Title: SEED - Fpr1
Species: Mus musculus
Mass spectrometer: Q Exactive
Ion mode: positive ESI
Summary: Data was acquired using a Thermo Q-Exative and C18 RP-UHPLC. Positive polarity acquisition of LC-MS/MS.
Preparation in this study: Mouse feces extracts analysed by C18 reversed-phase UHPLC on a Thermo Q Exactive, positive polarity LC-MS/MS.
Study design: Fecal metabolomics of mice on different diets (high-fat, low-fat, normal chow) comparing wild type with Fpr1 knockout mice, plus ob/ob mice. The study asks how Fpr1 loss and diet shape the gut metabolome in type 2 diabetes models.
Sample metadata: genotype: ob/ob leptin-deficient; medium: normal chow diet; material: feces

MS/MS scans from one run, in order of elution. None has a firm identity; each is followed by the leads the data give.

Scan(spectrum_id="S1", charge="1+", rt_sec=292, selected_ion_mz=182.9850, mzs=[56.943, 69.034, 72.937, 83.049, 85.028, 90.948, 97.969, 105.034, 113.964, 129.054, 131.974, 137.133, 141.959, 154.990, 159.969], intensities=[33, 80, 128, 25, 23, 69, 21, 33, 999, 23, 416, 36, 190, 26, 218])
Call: Reads as inorganic or metal-containing ion.

Scan(spectrum_id="S2", charge="1+", rt_sec=302, selected_ion_mz=485.3246, mzs=[93.070, 95.085, 101.060, 105.070, 107.086, 109.101, 119.086, 121.101, 140.068, 145.101, 159.101, 161.132, 173.133, 175.148, 187.149, 189.164, 195.821, 201.163], intensities=[91, 133, 999, 71, 72, 84, 113, 76, 139, 154, 77, 112, 271, 146, 101, 121, 70, 110], ann=["C7H9+", "C7H11+", "C5H9O2+", "C8H9+", "C8H11+", "C8H13+", "C9H11+", "C9H13+", "", "C11H13+", "C8H15O3+", "C12H17+", "C13H17+", "C13H19+", "C14H19+", "C14H21+", "", "C15H21+"])
Call: Best ion formula, uncertain: C30H45O5+.

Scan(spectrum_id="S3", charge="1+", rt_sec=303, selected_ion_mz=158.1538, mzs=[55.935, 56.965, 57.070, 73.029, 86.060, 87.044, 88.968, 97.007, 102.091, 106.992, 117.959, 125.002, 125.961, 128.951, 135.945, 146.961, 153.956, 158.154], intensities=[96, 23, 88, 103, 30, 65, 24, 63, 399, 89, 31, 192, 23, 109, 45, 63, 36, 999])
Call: Ion C9H20NO+, likely [M+H]+ of C9H19NO; structure open.
